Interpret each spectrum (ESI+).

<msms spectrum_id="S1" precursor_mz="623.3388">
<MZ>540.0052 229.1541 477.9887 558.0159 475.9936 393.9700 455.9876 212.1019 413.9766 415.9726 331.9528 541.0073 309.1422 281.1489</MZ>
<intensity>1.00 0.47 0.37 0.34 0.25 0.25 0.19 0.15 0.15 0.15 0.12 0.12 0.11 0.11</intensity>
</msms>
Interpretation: Tentative composition C29H47N6O9+. The call may need more than this one scan. Observed at 357 s.

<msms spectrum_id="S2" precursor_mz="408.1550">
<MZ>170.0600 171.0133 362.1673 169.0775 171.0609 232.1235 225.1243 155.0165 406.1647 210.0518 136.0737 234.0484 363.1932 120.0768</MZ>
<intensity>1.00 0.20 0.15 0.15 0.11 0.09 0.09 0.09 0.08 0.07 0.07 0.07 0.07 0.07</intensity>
<annotation>"C11H8NO+" "" "" "" "" "" "" "" "" "" "" "" "" "C3H10N3O2+"</annotation>
</msms>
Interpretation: Tentative composition C22H22N3O5+. (p = 0.57). Observed at 500 s.

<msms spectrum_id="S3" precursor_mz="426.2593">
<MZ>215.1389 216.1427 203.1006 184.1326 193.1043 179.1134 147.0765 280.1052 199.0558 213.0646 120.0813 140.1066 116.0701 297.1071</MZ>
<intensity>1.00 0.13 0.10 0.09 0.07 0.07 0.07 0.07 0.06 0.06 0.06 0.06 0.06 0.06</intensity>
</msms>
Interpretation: By mass alone: 140.1066 C8H14NO+, 116.0701 C5H10NO2+. No formula scored well. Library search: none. Observed at 435 s.

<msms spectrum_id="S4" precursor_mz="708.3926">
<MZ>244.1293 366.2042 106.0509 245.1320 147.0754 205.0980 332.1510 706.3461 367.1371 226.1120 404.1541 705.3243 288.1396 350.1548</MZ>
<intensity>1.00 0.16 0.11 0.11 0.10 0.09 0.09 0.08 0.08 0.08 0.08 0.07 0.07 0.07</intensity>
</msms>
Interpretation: By mass alone: 147.0754 C5H11N2O3+. No formula scored well. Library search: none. Observed at 541 s.

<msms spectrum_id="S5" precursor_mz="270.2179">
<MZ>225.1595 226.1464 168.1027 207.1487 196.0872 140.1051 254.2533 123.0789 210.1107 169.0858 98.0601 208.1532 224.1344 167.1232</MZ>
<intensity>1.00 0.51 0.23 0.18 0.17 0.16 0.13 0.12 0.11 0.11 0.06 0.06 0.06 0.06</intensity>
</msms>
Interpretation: Tentative composition C14H28N3O2+. Observed at 627 s.

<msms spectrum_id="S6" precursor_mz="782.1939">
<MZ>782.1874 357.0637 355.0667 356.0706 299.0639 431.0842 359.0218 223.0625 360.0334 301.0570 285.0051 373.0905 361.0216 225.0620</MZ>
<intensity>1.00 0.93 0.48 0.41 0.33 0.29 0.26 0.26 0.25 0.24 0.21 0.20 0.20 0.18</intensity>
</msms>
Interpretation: No formula scored well. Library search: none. Observed at 666 s.

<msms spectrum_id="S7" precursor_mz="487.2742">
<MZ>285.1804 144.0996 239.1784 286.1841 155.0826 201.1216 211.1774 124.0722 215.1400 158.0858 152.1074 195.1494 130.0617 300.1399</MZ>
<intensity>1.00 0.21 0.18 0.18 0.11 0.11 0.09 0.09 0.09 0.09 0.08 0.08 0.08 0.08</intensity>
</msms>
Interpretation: No formula scored well. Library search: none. Observed at 486 s.

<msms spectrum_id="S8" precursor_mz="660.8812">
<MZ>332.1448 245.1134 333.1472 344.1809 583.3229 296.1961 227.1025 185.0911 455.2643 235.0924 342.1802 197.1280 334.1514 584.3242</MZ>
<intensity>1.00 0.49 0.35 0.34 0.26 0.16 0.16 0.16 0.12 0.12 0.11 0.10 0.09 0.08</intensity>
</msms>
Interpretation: No formula scored well. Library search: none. Observed at 318 s.

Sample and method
Organism: Cutibacterium acnes
MS platform: maXis
Study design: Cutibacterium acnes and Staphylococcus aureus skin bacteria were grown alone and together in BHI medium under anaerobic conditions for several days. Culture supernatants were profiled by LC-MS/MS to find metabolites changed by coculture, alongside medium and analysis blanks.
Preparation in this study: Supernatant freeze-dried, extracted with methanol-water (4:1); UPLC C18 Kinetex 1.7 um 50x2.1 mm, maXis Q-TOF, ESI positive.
Medium: BHI broth, anaerobic
Material: culture supernatant
Treatment: monoculture
Time: day 6
Extract: methanol-water (4:1)
Strain: KPA171202
Project: C.acnes and S.aureus BHI coculture
